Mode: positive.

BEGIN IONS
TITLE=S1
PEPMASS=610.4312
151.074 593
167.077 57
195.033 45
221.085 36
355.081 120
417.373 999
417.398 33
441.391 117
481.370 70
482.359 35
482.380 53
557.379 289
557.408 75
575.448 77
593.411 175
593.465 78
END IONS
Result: C34H60NO8+; most likely C34H56O8 as [M+NH4]+. No structure assigned. Elutes at 3.1 min.

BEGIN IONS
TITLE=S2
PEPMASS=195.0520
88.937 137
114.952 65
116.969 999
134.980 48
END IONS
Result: Likely inorganic or metal-containing ion. Elutes at 3.5 min.

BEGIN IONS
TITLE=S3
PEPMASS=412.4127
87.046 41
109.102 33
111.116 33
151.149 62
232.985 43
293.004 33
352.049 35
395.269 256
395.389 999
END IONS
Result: Mass differences fit NH3 to 395.389. Ranked ion formulas (unconfirmed): C26H54NO2+ 0.84. If right, neutral C26H53NO2, [M+H]+. Under C26H54NO2+: main product ions: 395.389 C26H51O2+, 151.149 C11H19+. Elutes at 3.9 min.

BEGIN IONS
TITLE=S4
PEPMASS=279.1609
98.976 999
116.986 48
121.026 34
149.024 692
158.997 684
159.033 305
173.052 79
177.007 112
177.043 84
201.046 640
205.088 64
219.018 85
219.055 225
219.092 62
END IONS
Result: Probably not a sample metabolite as such: calcium adduct ion, CaC13H28O2Na+. Elutes at 4.2 min.

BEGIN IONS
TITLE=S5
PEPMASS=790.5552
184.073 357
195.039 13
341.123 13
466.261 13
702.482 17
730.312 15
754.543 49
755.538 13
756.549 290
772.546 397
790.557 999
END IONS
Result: Ion formula probably C42H81NO10P+. Elutes at 4.5 min.
Assigned peaks: 790.557: C42H81NO10P+ (precursor); 772.546: C42H79NO9P+ (H2O lost); 754.543: C42H77NO8P+ (2 H2O lost); 184.073: C5H15NO4P+

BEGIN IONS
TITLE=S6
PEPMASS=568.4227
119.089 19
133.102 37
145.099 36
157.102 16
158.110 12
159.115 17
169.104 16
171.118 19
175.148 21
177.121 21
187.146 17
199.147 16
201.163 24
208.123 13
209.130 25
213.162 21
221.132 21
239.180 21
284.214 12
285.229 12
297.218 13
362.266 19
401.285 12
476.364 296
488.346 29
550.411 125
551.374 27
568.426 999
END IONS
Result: Mass differences fit H2O to 550.411. By mass alone: 171.118 C13H15+, 157.102 C12H13+, 133.102 C10H13+. Elutes at 4.6 min.

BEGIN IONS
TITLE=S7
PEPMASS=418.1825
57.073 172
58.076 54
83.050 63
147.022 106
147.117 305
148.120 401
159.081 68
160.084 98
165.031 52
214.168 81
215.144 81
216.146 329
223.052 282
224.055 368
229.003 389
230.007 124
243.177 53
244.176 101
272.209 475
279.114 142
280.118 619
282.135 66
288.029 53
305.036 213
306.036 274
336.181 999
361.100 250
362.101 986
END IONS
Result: By mass alone: 147.117 C11H15+, 83.050 C5H7O+. Elutes at 4.7 min.

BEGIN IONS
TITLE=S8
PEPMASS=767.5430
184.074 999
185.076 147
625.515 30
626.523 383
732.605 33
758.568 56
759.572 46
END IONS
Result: Ion formula probably C43H77NO8P+. The selected precursor is its M+1 isotope peak. Elutes at 6.6 min.

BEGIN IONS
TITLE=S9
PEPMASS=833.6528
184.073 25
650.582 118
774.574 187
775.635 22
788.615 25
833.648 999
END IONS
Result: C47H91N2NaO6P+; most likely C47H91N2O6P as [M+Na]+. No structure assigned. Likely class: Sphingolipids. Elutes at 7.5 min.
Assigned peaks: 833.648: C47H91N2NaO6P+ (precursor); 788.615: C45H86N2NaO5P+•; 775.635: C46H89NaO5P+ (CH2N2O lost); 774.574: C44H82NNaO6P+ (C3H9N lost)

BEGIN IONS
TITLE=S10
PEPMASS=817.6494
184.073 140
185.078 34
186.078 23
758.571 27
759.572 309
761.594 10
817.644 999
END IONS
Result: Ion formula probably C46H91NO8P+. The selected precursor is its M+1 isotope peak. Elutes at 7.6 min.

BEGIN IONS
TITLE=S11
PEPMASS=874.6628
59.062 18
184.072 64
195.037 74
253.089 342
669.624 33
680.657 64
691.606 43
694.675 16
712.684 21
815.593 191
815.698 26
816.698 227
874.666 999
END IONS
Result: Ion formula probably C50H94NNaO7P+. Elutes at 8.6 min.

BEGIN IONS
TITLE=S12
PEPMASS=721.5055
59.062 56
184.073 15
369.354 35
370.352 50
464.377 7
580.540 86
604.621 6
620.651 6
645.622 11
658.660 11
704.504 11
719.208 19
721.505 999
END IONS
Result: Ion formula probably C44H70N2O4P+. This ion alone may not settle the call. Elutes at 8.9 min.

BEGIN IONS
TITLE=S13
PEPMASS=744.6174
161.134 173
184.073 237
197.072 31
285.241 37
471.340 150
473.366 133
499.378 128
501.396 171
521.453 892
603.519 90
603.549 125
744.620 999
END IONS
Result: Ion formula probably C46H82NO6+. Elutes at 9.0 min.
Assigned peaks: 744.620: C46H82NO6+ (precursor); 603.549: C43H71O+; 603.519: C38H69NO4+•; 521.453: C33H61O4+; 501.396: C32H53O4+; 499.378: C32H51O4+; 473.366: C30H49O4+; 285.241: C17H33O3+; 184.073: C9H12O4+•; 161.134: C12H17+

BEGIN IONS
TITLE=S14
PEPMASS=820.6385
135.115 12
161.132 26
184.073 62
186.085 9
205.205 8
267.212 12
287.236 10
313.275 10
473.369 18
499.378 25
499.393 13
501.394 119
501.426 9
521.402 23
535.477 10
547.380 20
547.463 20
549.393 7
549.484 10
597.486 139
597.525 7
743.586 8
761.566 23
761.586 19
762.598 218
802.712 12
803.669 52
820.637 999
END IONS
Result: Mass differences fit C3H9N to 761.566. By mass alone: 161.132 C12H17+. Elutes at 9.1 min.

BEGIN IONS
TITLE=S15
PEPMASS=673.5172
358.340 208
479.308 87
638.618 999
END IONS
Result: Likely inorganic or metal-containing ion. Elutes at 9.3 min.

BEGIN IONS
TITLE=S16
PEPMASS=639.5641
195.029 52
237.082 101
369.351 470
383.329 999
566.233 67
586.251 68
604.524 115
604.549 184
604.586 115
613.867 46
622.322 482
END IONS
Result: Ion formula probably C43H75O3+. Likely class: Steroids and steroid derivatives. Elutes at 9.6 min.
Assigned peaks: 383.329: C27H43O+; 369.351: C27H45+
Chance of each structure for C43H74O3 [M+H]+: CCCCCCCCCCCCCCCC(=O)OC1CCC2(C)C(=CC(=O)C3C2CCC2(C)C(C(C)CCCC(C)C)CCC32)C1 (in silico) (11%); CCCCCCCCCCCCCCCC(=O)OC1CCC2(C)C(CCC3=C4C(=O)CC(C(C)CCCC(C)C)C4(C)CCC32)C1 (6%); CCCCCCCCCCCCCCCC(=O)OC1CCC2(C)C(=CCC3C2CCC2(C)C(C(C)C(=O)CCC(C)C)CCC32)C1 (4%); other (79%)

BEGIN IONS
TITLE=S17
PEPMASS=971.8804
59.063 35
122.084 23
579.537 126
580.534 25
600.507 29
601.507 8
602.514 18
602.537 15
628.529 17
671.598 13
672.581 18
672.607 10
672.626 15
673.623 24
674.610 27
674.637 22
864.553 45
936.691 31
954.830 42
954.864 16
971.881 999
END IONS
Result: Ion formula probably C61H115N2O6+. This ion alone may not settle the call. Elutes at 10.9 min.
Assigned peaks: 971.881: C61H115N2O6+ (precursor); 674.637: C43H82N2O3+•; 674.610: C43H80NO4+; 673.623: C43H81N2O3+; 672.581: C42H76N2O4+•; 628.529: C40H70NO4+; 602.537: C35H72NO6+; 602.514: C38H68NO4+; 579.537: C37H71O4+; 122.084: C7H10N2+•

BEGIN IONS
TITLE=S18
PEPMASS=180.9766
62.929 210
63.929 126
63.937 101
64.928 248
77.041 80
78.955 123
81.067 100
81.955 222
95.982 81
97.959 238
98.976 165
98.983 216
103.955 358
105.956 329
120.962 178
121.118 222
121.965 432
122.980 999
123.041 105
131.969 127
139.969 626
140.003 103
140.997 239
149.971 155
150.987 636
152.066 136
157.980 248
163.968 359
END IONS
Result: Likely inorganic or metal-containing ion. Elutes at 11.2 min.

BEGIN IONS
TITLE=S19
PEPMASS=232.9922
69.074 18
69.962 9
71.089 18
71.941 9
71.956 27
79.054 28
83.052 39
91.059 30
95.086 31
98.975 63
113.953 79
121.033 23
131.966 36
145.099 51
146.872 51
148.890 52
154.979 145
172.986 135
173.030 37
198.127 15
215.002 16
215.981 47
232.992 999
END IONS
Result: Unknown. Elutes at 11.5 min.

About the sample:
Organism or sample type: Homo sapiens
Clinical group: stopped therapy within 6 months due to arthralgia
Treatment: before aromatase inhibitor therapy
Material: serum
Method: positive mode
Time: baseline
Dataset: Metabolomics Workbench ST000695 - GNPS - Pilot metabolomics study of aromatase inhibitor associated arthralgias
